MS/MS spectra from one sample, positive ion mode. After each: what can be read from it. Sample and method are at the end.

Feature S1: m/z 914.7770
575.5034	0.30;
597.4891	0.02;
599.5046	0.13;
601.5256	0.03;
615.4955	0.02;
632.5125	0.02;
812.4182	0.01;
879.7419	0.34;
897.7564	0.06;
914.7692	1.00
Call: No formula scored well. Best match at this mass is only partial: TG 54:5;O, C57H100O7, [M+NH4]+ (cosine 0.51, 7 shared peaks). RT = 9.0 min

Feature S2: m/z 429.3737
59.0605	0.01;
159.1066	0.01;
163.1141	0.01;
165.0897	0.13 <C10H13O2+>;
173.1298	0.02;
175.1148	0.03;
177.1164	0.01;
187.1094	0.01;
205.1208	0.04 <C13H17O2+>;
222.7975	0.02;
222.9103	0.02;
227.1915	0.05;
401.3427	0.03 <C27H45O2+>;
429.3739	1.00 <C29H49O2+ (precursor)>
Call: Tentative composition C29H49O2+. RT = 8.7 min

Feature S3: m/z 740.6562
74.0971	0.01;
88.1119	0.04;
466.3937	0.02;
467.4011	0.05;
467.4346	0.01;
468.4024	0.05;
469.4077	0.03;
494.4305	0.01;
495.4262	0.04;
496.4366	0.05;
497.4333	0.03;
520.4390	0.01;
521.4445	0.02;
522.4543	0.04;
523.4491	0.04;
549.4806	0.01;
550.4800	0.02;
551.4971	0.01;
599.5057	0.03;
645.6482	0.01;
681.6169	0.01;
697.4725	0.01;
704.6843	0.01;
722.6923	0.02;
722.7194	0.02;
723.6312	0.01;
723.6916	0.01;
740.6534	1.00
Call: By mass alone: 88.1119 C5H14N+, 74.0971 C4H12N+. No formula scored well. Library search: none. RT = 9.2 min

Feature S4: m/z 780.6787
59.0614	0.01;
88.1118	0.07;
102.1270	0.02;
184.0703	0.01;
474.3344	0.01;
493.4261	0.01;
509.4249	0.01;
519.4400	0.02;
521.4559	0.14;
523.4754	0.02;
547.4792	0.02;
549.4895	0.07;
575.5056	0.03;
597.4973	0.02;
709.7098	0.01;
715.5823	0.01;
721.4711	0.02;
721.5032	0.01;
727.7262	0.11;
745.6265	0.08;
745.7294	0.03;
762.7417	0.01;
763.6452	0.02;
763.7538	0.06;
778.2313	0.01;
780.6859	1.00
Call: By mass alone: 102.1270 C6H16N+, 88.1118 C5H14N+. No formula scored well. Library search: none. RT = 9.2 min

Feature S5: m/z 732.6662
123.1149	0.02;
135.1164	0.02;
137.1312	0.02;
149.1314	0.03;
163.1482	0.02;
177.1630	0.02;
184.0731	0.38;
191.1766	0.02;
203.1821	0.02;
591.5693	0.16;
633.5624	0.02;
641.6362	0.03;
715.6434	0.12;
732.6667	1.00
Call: By mass alone: 163.1482 C12H19+, 149.1314 C11H17+. No formula scored well. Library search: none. RT = 9.2 min

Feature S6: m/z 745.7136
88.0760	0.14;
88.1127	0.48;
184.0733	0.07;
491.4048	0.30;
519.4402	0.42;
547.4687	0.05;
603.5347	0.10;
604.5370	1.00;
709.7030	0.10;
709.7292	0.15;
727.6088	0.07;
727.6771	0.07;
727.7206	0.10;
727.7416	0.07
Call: By mass alone: 88.1127 C5H14N+, 88.0760 C4H10NO+. No formula scored well. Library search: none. RT = 9.2 min

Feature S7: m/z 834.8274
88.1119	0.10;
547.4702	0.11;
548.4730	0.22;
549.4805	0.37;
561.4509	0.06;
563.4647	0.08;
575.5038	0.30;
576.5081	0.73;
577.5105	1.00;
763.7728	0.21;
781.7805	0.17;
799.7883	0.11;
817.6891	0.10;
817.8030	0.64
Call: Mass differences fit H2O + NH3 to 799.7883. By mass alone: 88.1119 C5H14N+. No formula scored well. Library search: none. RT = 9.3 min

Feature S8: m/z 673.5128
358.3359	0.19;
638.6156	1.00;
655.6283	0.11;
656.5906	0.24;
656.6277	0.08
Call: Likely inorganic or metal-containing ion. A better scan would help confirm this. RT = 9.3 min

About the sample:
Organism: Aedes albopictus
Method: QTOF positive mode
Time: 11 days post-oviposition
Material: eggs
Treatment: long day photoperiod (16h light:8h dark), non-diapause
Study: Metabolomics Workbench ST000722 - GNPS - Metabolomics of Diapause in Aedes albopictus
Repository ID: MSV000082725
